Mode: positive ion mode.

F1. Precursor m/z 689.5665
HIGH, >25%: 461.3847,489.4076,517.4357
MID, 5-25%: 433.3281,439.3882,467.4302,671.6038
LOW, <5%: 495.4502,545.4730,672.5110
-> Ion formula C41H78NaO6+; adduct and structure open. This scan alone may not settle the call. Retention 1518 s.

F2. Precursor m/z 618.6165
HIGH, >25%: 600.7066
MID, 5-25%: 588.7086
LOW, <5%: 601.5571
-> Likely inorganic or metal-containing ion. This scan alone may not settle the call. (p = 0.78). Retention 1495 s.

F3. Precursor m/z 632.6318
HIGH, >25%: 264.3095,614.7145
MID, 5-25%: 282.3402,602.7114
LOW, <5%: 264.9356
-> Likely inorganic or metal-containing ion. (p = 0.80). Retention 1522 s.

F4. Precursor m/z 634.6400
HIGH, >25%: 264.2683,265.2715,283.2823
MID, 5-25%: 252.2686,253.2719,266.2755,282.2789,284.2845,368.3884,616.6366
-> Ion formula probably C42H82NO2+. The selected precursor is its M+2 isotope peak. Retention 1521 s.

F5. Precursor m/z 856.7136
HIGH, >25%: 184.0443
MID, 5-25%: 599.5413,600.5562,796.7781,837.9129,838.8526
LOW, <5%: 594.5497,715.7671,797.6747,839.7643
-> Ion formula probably C50H99NO7P+. This scan alone may not settle the call. Retention 1504 s.

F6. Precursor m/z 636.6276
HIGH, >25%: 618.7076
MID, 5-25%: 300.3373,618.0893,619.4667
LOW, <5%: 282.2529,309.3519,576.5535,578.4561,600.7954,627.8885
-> Ion formula C41H82NO3+; adduct and structure open. This scan alone may not settle the call. Some main peaks are unassigned, so the spectrum may be mixed. Retention 1498 s.

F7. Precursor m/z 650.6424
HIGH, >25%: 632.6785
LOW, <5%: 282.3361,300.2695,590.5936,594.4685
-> Ion formula C42H84NO3+; adduct and structure open. This scan alone may not settle the call. Some main peaks are unassigned, so the spectrum may be mixed. Retention 1528 s.

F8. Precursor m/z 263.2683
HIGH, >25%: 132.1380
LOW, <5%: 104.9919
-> Ion formula probably C14H35N2O2+. (p = 0.74). Retention 1530 s.
Fragment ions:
- 132.1380 C7H18NO+

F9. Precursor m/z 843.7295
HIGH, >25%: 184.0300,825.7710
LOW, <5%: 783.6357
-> Lipid SM 44:1;O2 (C49H99N2O6P, [M+H]+); chains and positions are not fixed. This scan alone may not settle the call. (p = 0.93). Retention 1508 s.

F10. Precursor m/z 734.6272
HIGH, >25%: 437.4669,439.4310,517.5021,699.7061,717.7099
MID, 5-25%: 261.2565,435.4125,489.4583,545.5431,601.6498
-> Ion formula probably C45H84NO6+. This scan alone may not settle the call. Retention 1494 s.

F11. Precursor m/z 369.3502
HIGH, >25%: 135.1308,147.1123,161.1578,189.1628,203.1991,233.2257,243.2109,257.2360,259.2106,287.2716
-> Ion formula probably C27H45+. Some main peaks are unassigned, so the spectrum may be mixed. Retention 1527 s.

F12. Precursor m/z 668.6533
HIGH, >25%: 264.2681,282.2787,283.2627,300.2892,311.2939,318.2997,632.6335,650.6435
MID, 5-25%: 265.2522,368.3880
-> Likely the lipid Cer 42:0;O3 (C42H85NO4, [M+H]+). (p = 0.75). Retention 1493 s.
Fragment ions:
- 650.6435 C42H84NO3+ (loss of H2O)
- 632.6335 C42H82NO2+ (loss of 2 H2O)
- 368.3880 C24H50NO+
- 318.2997 C18H40NO3+
- 311.2939 C20H39O2+
- 300.2892 C18H38NO2+
- 283.2627 C18H35O2+
- 282.2787 C18H36NO+
- 265.2522 C18H33O+
- 264.2681 C18H34N+

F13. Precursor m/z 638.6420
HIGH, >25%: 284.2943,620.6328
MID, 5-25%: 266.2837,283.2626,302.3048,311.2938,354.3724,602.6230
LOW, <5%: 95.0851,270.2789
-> Likely the lipid Cer 41:0;O2 (C41H83NO3, [M+H]+). (p = 0.82). Retention 1516 s.
Fragment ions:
- 620.6328 C41H82NO2+ (loss of H2O)
- 602.6230 C41H80NO+ (loss of 2 H2O)
- 354.3724 C23H48NO+
- 311.2938 C20H39O2+
- 302.3048 C18H40NO2+
- 284.2943 C18H38NO+
- 283.2626 C18H35O2+
- 266.2837 C18H36N+

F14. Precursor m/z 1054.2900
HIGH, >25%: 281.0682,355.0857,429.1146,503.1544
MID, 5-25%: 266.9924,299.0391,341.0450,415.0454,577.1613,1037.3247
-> Likely siloxane background ion. This scan alone may not settle the call. (p = 0.93). Retention 1510 s.

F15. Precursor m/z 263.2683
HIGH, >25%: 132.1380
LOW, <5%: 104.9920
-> Ion formula probably C14H35N2O2+. (p = 0.74). Retention 1501 s.
Fragment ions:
- 132.1380 C7H18NO+

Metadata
Acquired on: LTQ Velos ETD
Preparation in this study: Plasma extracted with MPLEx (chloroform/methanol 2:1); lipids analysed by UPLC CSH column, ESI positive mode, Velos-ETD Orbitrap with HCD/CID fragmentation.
Run type: pooled QC
Method: LC-MS/MS lipidomics, positive mode
Data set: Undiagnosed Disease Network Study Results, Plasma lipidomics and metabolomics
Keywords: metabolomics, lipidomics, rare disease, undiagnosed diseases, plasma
